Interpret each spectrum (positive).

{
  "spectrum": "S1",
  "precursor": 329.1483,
  "ms2": [[91.0547, 10, "C7H7+"], [102.1173, 4], [105.0326, 28, "C7H5O+"], [119.0499, 50, "C8H7O+"], [120.0524, 8], [127.8840, 4], [149.0598, 100, "C9H9O2+ (loss of C9H12N2O2)"], [150.0631, 6], [163.0748, 52, "C10H11O2+ (loss of C8H10N2O2)"], [164.0787, 7], [193.1588, 5], [249.2428, 5], [275.2062, 6], [277.2220, 5], [279.2308, 7], [293.1877, 5], [293.2106, 6], [327.2437, 4]]
}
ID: Ion formula probably C18H21N2O4+. This scan alone may not settle the call. Observed at 5.7 min.

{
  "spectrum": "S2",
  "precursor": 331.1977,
  "ms2": [[91.0573, 4], [94.8665, 3], [100.0860, 3], [105.0342, 28, "C7H5O+"], [106.0382, 3], [107.8787, 3], [143.1052, 3], [149.0594, 100, "C9H9O2+ (loss of C8H19N2NaO)"], [150.0616, 13], [167.1414, 3], [179.1782, 3], [223.0987, 3], [234.1042, 3], [259.2002, 3], [285.1707, 3], [288.6904, 3], [293.1706, 3], [329.2032, 5]]
}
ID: Ion formula probably C17H28N2NaO3+. Another ion of the same compound would help confirm this. Observed at 5.7 min.

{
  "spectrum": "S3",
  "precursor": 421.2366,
  "ms2": [[121.1023, 5, "C9H13+"], [133.0850, 5, "C6H13O3+"], [141.1120, 11], [149.0226, 5, "C8H5O3+"], [171.1366, 5, "C10H19O2+"], [177.1162, 5], [198.0921, 6], [207.1372, 5, "C13H19O2+"], [212.1466, 5], [227.2042, 5], [281.1554, 5], [341.2653, 100, "C20H37O4+ (loss of HPO3)"], [342.2657, 11], [353.1978, 6], [377.2174, 5], [398.1176, 5], [415.0847, 5], [419.2740, 7]]
}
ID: Ion formula probably C20H38O7P+. Observed at 6.3 min.

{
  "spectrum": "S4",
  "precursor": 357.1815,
  "ms2": [[105.0324, 38, "C7H5O+"], [119.0500, 19, "C8H7O+"], [120.0521, 8], [163.0751, 100, "C10H11O2+ (loss of C10H14N2O2)"], [164.0046, 4], [164.0790, 6], [165.1703, 4], [175.1132, 3], [177.0900, 29, "C11H13O2+ (loss of C9H12N2O2)"], [177.1187, 3], [178.0912, 7], [185.1356, 4], [197.1557, 4], [231.1502, 4], [271.0752, 4], [319.2266, 5], [336.1917, 4], [355.2805, 5]]
}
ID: Ion formula probably C20H25N2O4+. Observed at 6.4 min.

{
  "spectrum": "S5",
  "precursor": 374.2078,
  "ms2": [[105.0338, 28, "C7H5O+"], [119.0479, 26, "C8H7O+"], [120.0551, 11, "C6H6N3+"], [133.0825, 7], [134.0962, 9, "C9H12N+"], [145.0670, 7], [149.0819, 7], [159.9682, 8], [163.0752, 65, "C10H11O2+"], [164.0800, 15], [177.0892, 100, "C11H13O2+ (loss of C9H15N3O2)"], [178.0927, 15], [184.0091, 7], [199.1626, 7], [285.1839, 7, "C19H25O2+ (loss of CH3N3O2)"], [315.1561, 7, "C19H23O4+ (loss of CH5N3)"], [369.1552, 8], [372.2329, 7]]
}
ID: Ion formula probably C20H28N3O4+. Another ion of the same compound would help confirm this. Observed at 6.4 min.

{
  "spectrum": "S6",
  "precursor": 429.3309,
  "ms2": [[102.0676, 20], [133.0852, 100], [144.0765, 31], [145.0193, 15], [155.1011, 25], [166.0910, 18], [177.1100, 59], [188.0997, 38], [207.0514, 19], [210.1130, 33, "C11H16NO3+"], [221.1359, 23], [225.0750, 12, "C11H13O5+"], [233.0745, 18], [265.1637, 40], [289.1532, 12], [301.7124, 18], [353.2201, 16], [391.3072, 14]]
}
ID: Ion formula probably C23H45N2O5+. Another ion of the same compound would help confirm this. Observed at 6.7 min.

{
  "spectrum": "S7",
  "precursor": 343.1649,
  "ms2": [[105.0340, 47, "C7H5O+"], [105.0718, 5], [106.0381, 5], [109.1005, 5, "C8H13+"], [119.0910, 5], [123.1237, 6], [132.0935, 7], [163.0754, 100, "C10H11O2+ (loss of C9H12N2O2)"], [164.0811, 5], [165.0823, 6], [186.0321, 5], [299.1611, 5], [300.1793, 4], [307.2653, 5], [317.1676, 5], [340.2212, 5], [340.7155, 7], [341.2211, 10]]
}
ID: Ion formula probably C19H23N2O4+. Observed at 6.9 min.

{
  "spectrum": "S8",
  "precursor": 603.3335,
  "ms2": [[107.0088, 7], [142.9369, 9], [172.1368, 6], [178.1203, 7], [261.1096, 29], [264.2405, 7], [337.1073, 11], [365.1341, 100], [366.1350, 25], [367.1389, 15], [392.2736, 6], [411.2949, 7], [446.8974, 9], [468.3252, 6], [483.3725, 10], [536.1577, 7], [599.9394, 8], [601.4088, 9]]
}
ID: Ion formula probably C30H51O12+. The call may need more than this one scan. Observed at 7.5 min.

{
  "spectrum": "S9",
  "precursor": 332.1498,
  "ms2": [[105.0338, 24, "C7H5O+"], [142.1031, 5], [149.0595, 100, "C9H9O2+ (loss of C9H13NO3)"], [150.0632, 12], [308.9023, 3], [330.1923, 4]]
}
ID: [M+NH4]+ of C18H18O5; probably Diethylene glycol dibenzoate, O=C(OCCOCCOC(=O)c1ccccc1)c1ccccc1 or a near isomer. Class: Benzene and substituted derivatives. Observed at 8.8 min.
Chance of each structure for C18H18O5 [M+NH4]+: Diethylene glycol dibenzoate, O=C(OCCOCCOC(=O)c1ccccc1)c1ccccc1: 49%; none of these: 51%

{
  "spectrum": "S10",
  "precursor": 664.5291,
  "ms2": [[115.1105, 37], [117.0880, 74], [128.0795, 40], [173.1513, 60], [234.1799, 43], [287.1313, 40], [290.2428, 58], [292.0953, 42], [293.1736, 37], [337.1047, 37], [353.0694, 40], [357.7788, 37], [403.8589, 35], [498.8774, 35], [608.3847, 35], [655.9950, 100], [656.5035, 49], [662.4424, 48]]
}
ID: Ion formula probably C36H74NO9+. This scan alone may not settle the call. Observed at 9.3 min.

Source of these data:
Species: Homo sapiens
Acquired on: maXis
Preparation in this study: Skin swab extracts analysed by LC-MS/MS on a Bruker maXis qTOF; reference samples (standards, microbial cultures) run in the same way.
This injection: material: skin swab
Data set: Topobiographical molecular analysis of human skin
